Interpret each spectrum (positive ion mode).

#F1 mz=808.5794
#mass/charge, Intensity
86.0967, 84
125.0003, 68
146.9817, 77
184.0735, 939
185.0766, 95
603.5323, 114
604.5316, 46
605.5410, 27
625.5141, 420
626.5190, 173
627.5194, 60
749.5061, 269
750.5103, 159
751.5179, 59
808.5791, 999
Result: Tentative composition C46H81NO8P+. What was isolated is the M+2 isotope of that ion. Confidence 0.51. Eluted at 802 s. Energy setting: 15.

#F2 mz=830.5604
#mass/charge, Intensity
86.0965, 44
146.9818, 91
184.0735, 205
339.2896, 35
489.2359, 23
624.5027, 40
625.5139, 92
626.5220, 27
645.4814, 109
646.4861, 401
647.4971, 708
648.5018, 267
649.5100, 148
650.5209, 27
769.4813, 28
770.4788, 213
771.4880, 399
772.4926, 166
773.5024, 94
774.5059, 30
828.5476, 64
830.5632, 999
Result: Likely the lipid PC 38:6 (C46H80NO8P, [M+Na]+). What was isolated is the M+2 isotope of that ion. Confidence 0.81. Eluted at 804 s. Energy setting: 15.

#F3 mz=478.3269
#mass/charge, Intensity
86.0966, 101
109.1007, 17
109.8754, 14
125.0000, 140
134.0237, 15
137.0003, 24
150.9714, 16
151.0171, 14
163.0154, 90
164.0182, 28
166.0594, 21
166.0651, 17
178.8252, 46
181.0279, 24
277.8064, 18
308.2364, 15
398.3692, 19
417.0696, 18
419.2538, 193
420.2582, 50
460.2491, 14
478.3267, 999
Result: A weak lead: LPC 16:0, C24H50NO7P, [M+H-H2O]+. Confidence 0.58. Eluted at 810 s. Energy setting: 15.
Peak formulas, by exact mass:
  m/z 86.0966 C5H12N+
  m/z 109.1007 C8H13+
  m/z 125.0000 C2H6O4P+
  m/z 134.0237 C7H4NO2+
  m/z 137.0003 C3H6O4P+
  m/z 163.0154 C5H8O4P+
  m/z 166.0651 C12H8N+
  m/z 308.2364 C15H35NO3P+
  m/z 419.2538 C21H40O6P+ loss of C3H9N
  m/z 478.3267 precursor

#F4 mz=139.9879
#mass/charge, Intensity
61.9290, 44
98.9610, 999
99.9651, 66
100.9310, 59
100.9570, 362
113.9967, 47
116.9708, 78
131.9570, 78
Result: Likely inorganic or metal-containing ion. Confidence 0.80. Eluted at 811 s. Energy setting: 15.

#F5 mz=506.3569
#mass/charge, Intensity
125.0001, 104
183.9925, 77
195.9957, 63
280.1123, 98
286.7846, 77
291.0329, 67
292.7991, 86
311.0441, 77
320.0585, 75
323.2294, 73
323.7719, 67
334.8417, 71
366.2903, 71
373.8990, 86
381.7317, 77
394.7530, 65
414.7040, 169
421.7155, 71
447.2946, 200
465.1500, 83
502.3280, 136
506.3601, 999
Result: Tentative composition C26H53NO6P+. This scan alone may not settle the call. Eluted at 817 s. Energy setting: 15.

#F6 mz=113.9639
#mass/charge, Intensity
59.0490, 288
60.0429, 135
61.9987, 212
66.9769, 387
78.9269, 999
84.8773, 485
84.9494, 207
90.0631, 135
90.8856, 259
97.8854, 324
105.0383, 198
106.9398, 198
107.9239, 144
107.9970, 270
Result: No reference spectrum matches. No confident formula. Mass differences fit H2O + NH3 to 78.9269. Eluted at 819 s. Energy setting: 15.

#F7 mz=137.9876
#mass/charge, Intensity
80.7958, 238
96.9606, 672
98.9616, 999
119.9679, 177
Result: Likely inorganic or metal-containing ion. This scan alone may not settle the call. Confidence 0.78. Eluted at 820 s. Energy setting: 15.

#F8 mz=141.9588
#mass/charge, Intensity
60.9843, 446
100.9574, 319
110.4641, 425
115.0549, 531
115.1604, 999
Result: Likely inorganic or metal-containing ion. This scan alone may not settle the call. Confidence 0.72. Eluted at 821 s. Energy setting: 15.

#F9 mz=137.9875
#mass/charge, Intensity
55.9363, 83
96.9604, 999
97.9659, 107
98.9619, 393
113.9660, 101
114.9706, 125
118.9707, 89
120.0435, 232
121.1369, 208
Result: Likely inorganic or metal-containing ion. This scan alone may not settle the call. Confidence 0.78. Eluted at 828 s. Energy setting: 15.

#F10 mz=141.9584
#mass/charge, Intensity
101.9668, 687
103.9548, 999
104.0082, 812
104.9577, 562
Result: Likely inorganic or metal-containing ion. This scan alone may not settle the call. Confidence 0.78. Eluted at 828 s. Energy setting: 15.

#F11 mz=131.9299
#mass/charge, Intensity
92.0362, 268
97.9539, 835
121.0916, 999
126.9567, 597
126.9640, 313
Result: Likely inorganic or metal-containing ion. This scan alone may not settle the call. Confidence 0.78. Eluted at 829 s. Energy setting: 15.

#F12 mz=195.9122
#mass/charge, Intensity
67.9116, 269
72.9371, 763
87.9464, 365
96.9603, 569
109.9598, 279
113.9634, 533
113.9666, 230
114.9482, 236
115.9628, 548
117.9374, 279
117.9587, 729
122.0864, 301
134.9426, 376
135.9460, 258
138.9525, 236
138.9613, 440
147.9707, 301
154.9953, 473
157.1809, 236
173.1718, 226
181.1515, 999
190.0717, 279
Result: Likely inorganic or metal-containing ion. This scan alone may not settle the call. Confidence 0.78. Eluted at 830 s. Energy setting: 15.

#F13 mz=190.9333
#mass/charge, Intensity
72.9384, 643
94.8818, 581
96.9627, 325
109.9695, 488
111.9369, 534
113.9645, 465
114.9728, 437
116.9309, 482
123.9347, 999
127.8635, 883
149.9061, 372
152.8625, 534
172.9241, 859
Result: Likely inorganic or metal-containing ion. This scan alone may not settle the call. Confidence 0.78. Eluted at 831 s. Energy setting: 15.

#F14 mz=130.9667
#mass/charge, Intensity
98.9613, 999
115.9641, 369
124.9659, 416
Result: Likely inorganic or metal-containing ion. Confidence 0.80. Eluted at 832 s. Energy setting: 15.

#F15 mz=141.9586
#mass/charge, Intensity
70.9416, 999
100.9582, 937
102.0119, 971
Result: Likely inorganic or metal-containing ion. This scan alone may not settle the call. Confidence 0.77. Eluted at 837 s. Energy setting: 15.

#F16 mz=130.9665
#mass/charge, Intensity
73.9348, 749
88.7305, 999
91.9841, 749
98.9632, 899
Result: Likely inorganic or metal-containing ion. This scan alone may not settle the call. Confidence 0.75. Eluted at 840 s. Energy setting: 15.

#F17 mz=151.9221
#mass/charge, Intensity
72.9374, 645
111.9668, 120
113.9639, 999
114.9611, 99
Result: Likely inorganic or metal-containing ion. This scan alone may not settle the call. Confidence 0.76. Eluted at 841 s. Energy setting: 15.

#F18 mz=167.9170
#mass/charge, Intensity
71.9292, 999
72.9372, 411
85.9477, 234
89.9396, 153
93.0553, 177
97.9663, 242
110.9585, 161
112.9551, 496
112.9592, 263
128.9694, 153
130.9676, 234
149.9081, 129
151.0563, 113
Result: Likely inorganic or metal-containing ion. Confidence 0.80. Eluted at 846 s. Energy setting: 15.

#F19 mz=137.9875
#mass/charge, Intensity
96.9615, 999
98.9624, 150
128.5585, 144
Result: Likely inorganic or metal-containing ion. This scan alone may not settle the call. Confidence 0.77. Eluted at 851 s. Energy setting: 15.

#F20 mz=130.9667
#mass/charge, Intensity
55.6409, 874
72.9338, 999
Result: Likely inorganic or metal-containing ion. This scan alone may not settle the call. Confidence 0.78. Eluted at 857 s. Energy setting: 15.

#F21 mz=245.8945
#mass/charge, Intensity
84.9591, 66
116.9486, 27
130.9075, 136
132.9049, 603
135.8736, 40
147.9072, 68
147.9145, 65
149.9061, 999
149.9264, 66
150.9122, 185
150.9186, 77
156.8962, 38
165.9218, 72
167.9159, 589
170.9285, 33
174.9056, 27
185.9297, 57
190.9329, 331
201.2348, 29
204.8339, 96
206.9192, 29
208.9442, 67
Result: Likely inorganic or metal-containing ion. Confidence 0.80. Eluted at 857 s. Energy setting: 15.

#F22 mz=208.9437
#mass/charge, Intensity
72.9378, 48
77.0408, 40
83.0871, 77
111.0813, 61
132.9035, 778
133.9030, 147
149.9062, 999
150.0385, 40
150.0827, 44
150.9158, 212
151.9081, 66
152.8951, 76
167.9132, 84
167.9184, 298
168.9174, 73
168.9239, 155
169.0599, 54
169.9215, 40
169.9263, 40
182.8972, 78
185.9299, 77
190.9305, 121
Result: Likely inorganic or metal-containing ion. Confidence 0.80. Eluted at 860 s. Energy setting: 15.

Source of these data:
MS platform: Waters SYNAPT G2-S
